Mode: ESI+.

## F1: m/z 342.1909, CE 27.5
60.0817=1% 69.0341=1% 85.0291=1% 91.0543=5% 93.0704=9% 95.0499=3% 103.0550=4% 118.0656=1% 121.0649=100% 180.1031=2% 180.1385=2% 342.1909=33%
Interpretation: [M]+ of C17H28NO6; a weak lead is C[N+](C)(C)CCc1ccc(OC2OC(CO)C(O)C(O)C2O)cc1 or something close to it. Confidence 0.63.
Possible structures for C17H28NO6 [M]+ (probability): C[N+](C)(C)CCc1ccc(OC2OC(CO)C(O)C(O)C2O)cc1, p=63%; none of these, p=37%
Peak formulas, by exact mass: 91.0543 C7H7+; 93.0704 C7H9+; 103.0550 C8H7+; 121.0649 C8H9O+; 342.1909 C17H28NO6+ (precursor)

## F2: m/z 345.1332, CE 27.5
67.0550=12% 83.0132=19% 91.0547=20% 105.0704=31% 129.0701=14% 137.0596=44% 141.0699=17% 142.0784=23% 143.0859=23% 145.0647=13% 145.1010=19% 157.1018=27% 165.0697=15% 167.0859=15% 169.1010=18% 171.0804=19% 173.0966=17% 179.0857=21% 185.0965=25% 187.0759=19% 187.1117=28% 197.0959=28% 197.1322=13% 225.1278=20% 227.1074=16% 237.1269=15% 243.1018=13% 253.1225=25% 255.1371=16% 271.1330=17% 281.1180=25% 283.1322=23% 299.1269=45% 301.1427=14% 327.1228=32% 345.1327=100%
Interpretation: Composition C19H21O6+; not identified further. Confidence 1.00.
Possible structures (probability): Teucrin A, CC1C(O)C2OC(=O)C3=C2C(CCC3)C12CC(c1ccoc1)OC2=O as [M+H]+, p=29%; Nagilactone C, CC(C)c1oc(=O)cc2c1C(O)C1OC(=O)C3(C)C(O)C4OC4C2(C)C13 as [M+H-H2O]+, p=11%; CC(CO)C1OC(=O)C=C2C3(C)CC4OC4C4(C)C(=O)OC(C34)C3OC213 as [M+H-H2O]+, p=6%; none of these, p=54%
Peak formulas, by exact mass: 67.0550 C5H7+; 83.0132 C4H3O2+; 91.0547 C7H7+; 105.0704 C8H9+; 129.0701 C10H9+; 137.0596 C8H9O2+; 141.0699 C11H9+; 142.0784 C11H10+•; 143.0859 C11H11+; 145.0647 C10H9O+; 145.1010 C11H13+; 157.1018 C12H13+; 165.0697 C13H9+; 167.0859 C13H11+; 169.1010 C13H13+; 171.0804 C12H11O+; 173.0966 C12H13O+; 179.0857 C14H11+; 185.0965 C13H13O+; 187.0759 C12H11O2+; 187.1117 C13H15O+; 197.0959 C14H13O+; 197.1322 C15H17+; 225.1278 C16H17O+; 227.1074 C15H15O2+; 237.1269 C17H17O+; 243.1018 C15H15O3+; 253.1225 C17H17O2+ loss of C2H4O4; 271.1330 C17H19O3+ loss of C2H2O3; 281.1180 C18H17O3+ loss of CH2O2 + H2O; 283.1322 C18H19O3+ loss of CH2O3; 327.1228 C19H19O5+ loss of H2O; 345.1327 C19H21O6+ (precursor)

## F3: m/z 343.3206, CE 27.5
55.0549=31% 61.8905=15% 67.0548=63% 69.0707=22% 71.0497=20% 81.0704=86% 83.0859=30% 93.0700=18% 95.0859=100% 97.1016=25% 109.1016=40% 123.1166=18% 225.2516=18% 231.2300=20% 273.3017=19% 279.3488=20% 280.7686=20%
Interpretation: Ion C21H43O3+, likely [M+H]+ of C21H42O3; structure open. Confidence 0.84.
Peak formulas, by exact mass: 55.0549 C4H7+; 67.0548 C5H7+; 69.0707 C5H9+; 71.0497 C4H7O+; 81.0704 C6H9+; 83.0859 C6H11+; 93.0700 C7H9+; 95.0859 C7H11+; 97.1016 C7H13+; 109.1016 C8H13+; 123.1166 C9H15+

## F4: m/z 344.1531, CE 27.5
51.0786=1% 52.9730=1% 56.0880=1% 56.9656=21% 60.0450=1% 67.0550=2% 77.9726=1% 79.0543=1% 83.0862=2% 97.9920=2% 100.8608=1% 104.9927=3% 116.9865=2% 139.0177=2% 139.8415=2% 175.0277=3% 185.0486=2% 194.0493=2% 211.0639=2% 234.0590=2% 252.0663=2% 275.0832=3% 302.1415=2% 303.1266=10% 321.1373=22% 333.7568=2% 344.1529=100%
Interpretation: By mass alone: 79.0543 C6H7+, 60.0450 C2H6NO+.

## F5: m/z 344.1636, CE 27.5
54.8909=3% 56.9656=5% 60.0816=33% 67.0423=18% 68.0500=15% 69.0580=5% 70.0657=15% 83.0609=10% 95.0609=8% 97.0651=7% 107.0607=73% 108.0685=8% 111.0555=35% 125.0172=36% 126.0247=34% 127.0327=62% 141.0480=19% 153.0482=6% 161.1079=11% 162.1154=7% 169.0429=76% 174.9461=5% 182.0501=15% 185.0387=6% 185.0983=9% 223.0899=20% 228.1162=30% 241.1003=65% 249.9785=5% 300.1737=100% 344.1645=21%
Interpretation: Tentative composition C15H26N3O4S+. Confidence 0.63.
Peak formulas, by exact mass: 60.0816 C3H10N+; 68.0500 C4H6N+; 70.0657 C4H8N+; 83.0609 C4H7N2+; 95.0609 C5H7N2+; 97.0651 C6H9O+; 107.0607 C6H7N2+; 111.0555 C5H7N2O+; 125.0172 C5H5N2S+; 126.0247 C5H6N2S+•; 127.0327 C5H7N2S+; 141.0480 C6H9N2S+; 153.0482 C7H9N2S+; 161.1079 C10H13N2+; 169.0429 C7H9N2OS+; 182.0501 C8H10N2OS+•; 223.0899 C11H15N2OS+; 228.1162 C10H18N3OS+; 241.1003 C11H17N2O2S+; 300.1737 C14H26N3O2S+ loss of CO2; 344.1645 C15H26N3O4S+ (precursor)

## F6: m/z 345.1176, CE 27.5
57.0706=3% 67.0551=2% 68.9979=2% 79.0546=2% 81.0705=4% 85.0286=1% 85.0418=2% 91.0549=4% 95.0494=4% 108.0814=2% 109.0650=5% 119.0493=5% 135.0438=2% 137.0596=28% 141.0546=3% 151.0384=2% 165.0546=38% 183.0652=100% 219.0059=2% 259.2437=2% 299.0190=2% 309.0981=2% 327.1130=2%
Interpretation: [M+H]+ of C15H20O9; a weak lead is Annphenone, COc1cc(OC2OC(CO)C(O)C(O)C2O)cc(O)c1C(C)=O or something close to it. Confidence 0.52.
Possible structures for C15H20O9 [M+H]+ (probability): Annphenone, COc1cc(OC2OC(CO)C(O)C(O)C2O)cc(O)c1C(C)=O, p=16%; pleoside, COc1cc(O)c(C(C)=O)c(OC2OC(CO)C(O)C(O)C2O)c1, p=10%; none of these, p=74%
Peak formulas, by exact mass: 95.0494 C6H7O+; 109.0650 C7H9O+; 119.0493 C8H7O+; 137.0596 C8H9O2+; 165.0546 C9H9O3+; 183.0652 C9H11O4+

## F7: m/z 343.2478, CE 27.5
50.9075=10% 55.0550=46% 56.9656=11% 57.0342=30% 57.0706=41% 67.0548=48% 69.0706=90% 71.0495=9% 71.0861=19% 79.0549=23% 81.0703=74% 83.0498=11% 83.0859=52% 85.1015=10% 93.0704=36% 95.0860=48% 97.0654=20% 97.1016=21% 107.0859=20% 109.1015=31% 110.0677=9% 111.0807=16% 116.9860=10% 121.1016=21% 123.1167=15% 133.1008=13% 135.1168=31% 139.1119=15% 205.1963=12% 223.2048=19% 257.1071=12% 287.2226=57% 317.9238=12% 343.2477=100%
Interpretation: Ion C19H35O5+, likely [M+H]+ of C19H34O5; structure open. Confidence 0.79.
Peak formulas, by exact mass: 55.0550 C4H7+; 57.0342 C3H5O+; 57.0706 C4H9+; 67.0548 C5H7+; 69.0706 C5H9+; 71.0495 C4H7O+; 71.0861 C5H11+; 79.0549 C6H7+; 81.0703 C6H9+; 83.0498 C5H7O+; 83.0859 C6H11+; 85.1015 C6H13+; 93.0704 C7H9+; 95.0860 C7H11+; 97.0654 C6H9O+; 97.1016 C7H13+; 107.0859 C8H11+; 109.1015 C8H13+; 111.0807 C7H11O+; 121.1016 C9H13+; 123.1167 C9H15+; 133.1008 C10H13+; 135.1168 C10H15+; 139.1119 C9H15O+; 205.1963 C15H25+; 287.2226 C16H31O4+ loss of C3H4O; 343.2477 C19H35O5+ (precursor)

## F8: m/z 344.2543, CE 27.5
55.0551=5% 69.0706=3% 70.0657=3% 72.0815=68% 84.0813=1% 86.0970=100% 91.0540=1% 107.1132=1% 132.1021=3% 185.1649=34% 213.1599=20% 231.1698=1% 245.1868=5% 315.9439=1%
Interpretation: [M+H]+ of C17H33N3O4; a weak lead is Val-Leu-Ile, CCC(C)C(NC(=O)C(CC(C)C)NC(=O)C(N)C(C)C)C(=O)O or something close to it. Confidence 0.52.
Possible structures for C17H33N3O4 [M+H]+ (probability): Val-Ile-Ile, CCC(C)C(NC(=O)C(NC(=O)C(N)C(C)C)C(C)CC)C(=O)O, p=6%; Val-Ile-Leu, CCC(C)C(NC(=O)C(N)C(C)C)C(=O)NC(CC(C)C)C(=O)O, p=4%; Val-Leu-Ile, CCC(C)C(NC(=O)C(CC(C)C)NC(=O)C(N)C(C)C)C(=O)O, p=3%; none of these, p=87%
Peak formulas, by exact mass: 55.0551 C4H7+; 72.0815 C4H10N+; 86.0970 C5H12N+; 185.1649 C10H21N2O+; 213.1599 C11H21N2O2+; 245.1868 C12H25N2O3+ loss of C5H9NO

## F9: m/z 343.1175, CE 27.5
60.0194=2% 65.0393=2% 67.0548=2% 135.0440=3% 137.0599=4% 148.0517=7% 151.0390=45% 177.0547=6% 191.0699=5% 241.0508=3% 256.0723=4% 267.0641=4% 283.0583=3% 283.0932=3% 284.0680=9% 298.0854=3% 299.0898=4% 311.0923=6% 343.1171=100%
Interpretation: Ion C19H19O6+, likely [M+H]+ of C19H18O6; structure open. Confidence 0.74.
Peak formulas, by exact mass: 65.0393 C5H5+; 67.0548 C5H7+; 135.0440 C8H7O2+; 137.0599 C8H9O2+; 148.0517 C9H8O2+•; 151.0390 C8H7O3+; 177.0547 C10H9O3+; 191.0699 C11H11O3+; 284.0680 C16H12O5+•; 311.0923 C18H15O5+ loss of CH4O; 343.1171 C19H19O6+ (precursor)

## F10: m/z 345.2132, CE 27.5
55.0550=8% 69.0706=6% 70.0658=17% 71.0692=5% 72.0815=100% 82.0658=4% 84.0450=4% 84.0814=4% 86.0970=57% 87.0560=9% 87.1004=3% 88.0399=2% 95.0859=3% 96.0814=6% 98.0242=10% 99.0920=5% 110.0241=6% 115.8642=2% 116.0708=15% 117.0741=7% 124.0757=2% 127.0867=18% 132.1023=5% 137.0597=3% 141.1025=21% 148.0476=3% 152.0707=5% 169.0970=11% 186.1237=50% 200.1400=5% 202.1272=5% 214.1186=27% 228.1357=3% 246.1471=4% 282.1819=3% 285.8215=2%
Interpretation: Ion C15H29N4O5+, likely [M+H]+ of C15H28N4O5; structure open. Confidence 0.90.
Possible structures for C15H28N4O5 [M+H]+ (probability): Val-Asn-Ile, CCC(C)C(NC(=O)C(CC(N)=O)NC(=O)C(N)C(C)C)C(=O)O, p=17%; Val-Asn-Leu, CC(C)CC(NC(=O)C(CC(N)=O)NC(=O)C(N)C(C)C)C(=O)O, p=14%; none of these, p=69%
Peak formulas, by exact mass: 55.0550 C4H7+; 69.0706 C5H9+; 70.0658 C4H8N+; 72.0815 C4H10N+; 82.0658 C5H8N+; 84.0450 C4H6NO+; 84.0814 C5H10N+; 86.0970 C5H12N+; 87.0560 C3H7N2O+; 96.0814 C6H10N+; 98.0242 C4H4NO2+; 99.0920 C5H11N2+; 110.0241 C5H4NO2+; 116.0708 C5H10NO2+; 127.0867 C6H11N2O+; 132.1023 C6H14NO2+; 141.1025 C7H13N2O+; 152.0707 C8H10NO2+; 169.0970 C8H13N2O2+; 186.1237 C8H16N3O2+; 200.1400 C9H18N3O2+; 214.1186 C9H16N3O3+

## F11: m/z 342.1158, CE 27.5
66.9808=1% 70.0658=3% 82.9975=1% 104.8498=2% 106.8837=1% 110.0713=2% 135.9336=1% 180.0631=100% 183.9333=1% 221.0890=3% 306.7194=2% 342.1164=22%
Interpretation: Tentative composition C13H21NNaO8+. Confidence 0.57.
Peak formulas, by exact mass: 180.0631 C7H11NNaO3+; 342.1164 C13H21NNaO8+ (precursor)

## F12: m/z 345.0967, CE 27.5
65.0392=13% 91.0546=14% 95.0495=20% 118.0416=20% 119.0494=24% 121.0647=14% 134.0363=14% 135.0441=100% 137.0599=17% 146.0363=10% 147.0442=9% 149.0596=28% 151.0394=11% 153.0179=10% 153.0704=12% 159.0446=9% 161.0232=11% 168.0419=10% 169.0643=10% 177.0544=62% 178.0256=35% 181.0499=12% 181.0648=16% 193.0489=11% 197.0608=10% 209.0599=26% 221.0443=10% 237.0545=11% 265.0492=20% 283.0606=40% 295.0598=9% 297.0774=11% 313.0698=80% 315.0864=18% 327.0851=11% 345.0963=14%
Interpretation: Ion C18H17O7+, likely [M+H]+ of C18H16O7; structure open. Confidence 0.72.
Peak formulas, by exact mass: 65.0392 C5H5+; 91.0546 C7H7+; 95.0495 C6H7O+; 118.0416 C8H6O+•; 119.0494 C8H7O+; 121.0647 C8H9O+; 134.0363 C8H6O2+•; 135.0441 C8H7O2+; 137.0599 C8H9O2+; 146.0363 C9H6O2+•; 147.0442 C9H7O2+; 149.0596 C9H9O2+; 151.0394 C8H7O3+; 153.0179 C7H5O4+; 153.0704 C12H9+; 159.0446 C10H7O2+; 161.0232 C9H5O3+; 168.0419 C8H8O4+•; 169.0643 C12H9O+; 177.0544 C10H9O3+; 178.0256 C9H6O4+•; 181.0499 C9H9O4+; 181.0648 C13H9O+; 193.0489 C10H9O4+; 197.0608 C13H9O2+; 209.0599 C14H9O2+; 221.0443 C11H9O5+; 237.0545 C15H9O3+; 265.0492 C16H9O4+ loss of C2H8O3; 283.0606 C16H11O5+ loss of C2H6O2; 295.0598 C17H11O5+ loss of CH6O2; 315.0864 C17H15O6+ loss of CH2O; 345.0963 C18H17O7+ (precursor)

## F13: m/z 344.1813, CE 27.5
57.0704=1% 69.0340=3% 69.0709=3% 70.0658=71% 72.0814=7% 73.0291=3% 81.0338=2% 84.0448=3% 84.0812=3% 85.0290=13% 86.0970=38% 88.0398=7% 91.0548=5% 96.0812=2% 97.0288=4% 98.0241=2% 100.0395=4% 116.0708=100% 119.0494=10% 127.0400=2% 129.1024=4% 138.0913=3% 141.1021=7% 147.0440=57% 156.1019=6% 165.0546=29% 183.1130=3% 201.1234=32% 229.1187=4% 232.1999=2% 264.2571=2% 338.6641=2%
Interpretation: [M+H]+ of C15H25N3O6; a weak lead is Asp-Ile-Pro, CCC(C)C(NC(=O)C(N)CC(=O)O)C(=O)N1CCCC1C(=O)O or something close to it. Class: Carboxylic acids and derivatives. Confidence 0.54.
Possible structures for C15H25N3O6 [M+H]+ (probability): Asp-Ile-Pro, CCC(C)C(NC(=O)C(N)CC(=O)O)C(=O)N1CCCC1C(=O)O, p=54%; Asp-Leu-Pro, CC(C)CC(NC(=O)C(N)CC(=O)O)C(=O)N1CCCC1C(=O)O, p=5%; none of these, p=41%
Peak formulas, by exact mass: 70.0658 C4H8N+; 72.0814 C4H10N+; 85.0290 C4H5O2+; 86.0970 C5H12N+; 88.0398 C3H6NO2+; 91.0548 C7H7+; 116.0708 C5H10NO2+; 119.0494 C8H7O+; 129.1024 C6H13N2O+; 141.1021 C7H13N2O+; 147.0440 C9H7O2+; 156.1019 C8H14NO2+; 165.0546 C9H9O3+; 201.1234 C9H17N2O3+; 229.1187 C10H17N2O4+

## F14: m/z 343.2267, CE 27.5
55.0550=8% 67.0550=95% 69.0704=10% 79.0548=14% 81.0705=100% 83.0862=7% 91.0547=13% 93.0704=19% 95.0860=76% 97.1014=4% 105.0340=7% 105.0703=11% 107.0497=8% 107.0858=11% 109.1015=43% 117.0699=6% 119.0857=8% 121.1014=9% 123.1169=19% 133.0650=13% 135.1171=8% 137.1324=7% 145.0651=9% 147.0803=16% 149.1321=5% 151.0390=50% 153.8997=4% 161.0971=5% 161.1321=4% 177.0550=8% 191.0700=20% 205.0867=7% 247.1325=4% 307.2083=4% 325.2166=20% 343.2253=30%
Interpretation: [M+H]+ of C22H30O3; a weak lead is C=CCC=CCC=CCCCCCCCc1cccc(O)c1C(=O)O or something close to it. Confidence 0.55.
Possible structures (probability): C=CCC=CCC=CCCCCCCCc1cccc(O)c1C(=O)O as [M+H]+, p=55%; CCCC(O)C=CC=CCCCCCCCc1cccc(O)c1C(=O)O as [M+H-H2O]+, p=4%; none of these, p=41%
Peak formulas, by exact mass: 55.0550 C4H7+; 67.0550 C5H7+; 69.0704 C5H9+; 79.0548 C6H7+; 81.0705 C6H9+; 83.0862 C6H11+; 91.0547 C7H7+; 93.0704 C7H9+; 95.0860 C7H11+; 97.1014 C7H13+; 105.0340 C7H5O+; 105.0703 C8H9+; 107.0497 C7H7O+; 107.0858 C8H11+; 109.1015 C8H13+; 117.0699 C9H9+; 119.0857 C9H11+; 121.1014 C9H13+; 123.1169 C9H15+; 133.0650 C9H9O+; 135.1171 C10H15+; 137.1324 C10H17+; 145.0651 C10H9O+; 147.0803 C10H11O+; 149.1321 C11H17+; 151.0390 C8H7O3+; 161.0971 C11H13O+; 161.1321 C12H17+; 177.0550 C10H9O3+; 191.0700 C11H11O3+; 205.0867 C12H13O3+; 325.2166 C22H29O2+ loss of H2O; 343.2253 C22H31O3+ (precursor)

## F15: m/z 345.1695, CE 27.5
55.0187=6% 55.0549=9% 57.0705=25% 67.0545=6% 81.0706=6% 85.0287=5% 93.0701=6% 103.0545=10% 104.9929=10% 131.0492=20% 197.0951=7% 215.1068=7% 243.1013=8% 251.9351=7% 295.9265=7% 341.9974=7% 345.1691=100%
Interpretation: Ion C20H25O5+, likely [M+H]+ of C20H24O5; structure open. Confidence 0.77.
Possible structures for C20H24O5 [M+H]+ (probability): C=C1C(=O)OC2C3C(C)=CC(=O)C3=C(C)CC(OC(=O)CC(C)C)C12, p=16%; none of these, p=84%
Peak formulas, by exact mass: 55.0187 C3H3O+; 55.0549 C4H7+; 57.0705 C4H9+; 67.0545 C5H7+; 81.0706 C6H9+; 85.0287 C4H5O2+; 93.0701 C7H9+; 103.0545 C8H7+; 131.0492 C9H7O+; 215.1068 C14H15O2+; 243.1013 C15H15O3+; 345.1691 C20H25O5+ (precursor)

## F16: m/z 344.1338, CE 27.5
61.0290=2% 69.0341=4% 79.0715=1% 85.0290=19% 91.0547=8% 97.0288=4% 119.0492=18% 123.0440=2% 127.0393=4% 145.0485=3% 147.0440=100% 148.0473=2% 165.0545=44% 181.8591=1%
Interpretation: [M+NH4]+ of C15H18O8; a weak lead is Coumaroyl Hexoside, O=C(C=Cc1ccc(O)cc1)OC1OC(CO)C(O)C(O)C1O or something close to it. Class: Cinnamic acids and derivatives. Confidence 0.55.
Possible structures for C15H18O8 [M+NH4]+ (probability): Coumaroyl Hexoside, O=C(C=Cc1ccc(O)cc1)OC1OC(CO)C(O)C(O)C1O, p=55%; O=C(C=Cc1ccccc1O)OC1OC(CO)C(O)C(O)C1O, p=5%; O=C(C=Cc1ccc(O)cc1)OCC1OC(O)C(O)C(O)C1O, p=4%; O=C(O)C=Cc1ccc(OC2OC(CO)C(O)C(O)C2O)cc1, p=4%; none of these, p=32%
Peak formulas, by exact mass: 85.0290 C4H5O2+; 91.0547 C7H7+; 97.0288 C5H5O2+; 119.0492 C8H7O+; 147.0440 C9H7O2+; 165.0545 C9H9O3+

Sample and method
Study organism: Ginkgo biloba
Mass spectrometer: Q Exactive
Dataset: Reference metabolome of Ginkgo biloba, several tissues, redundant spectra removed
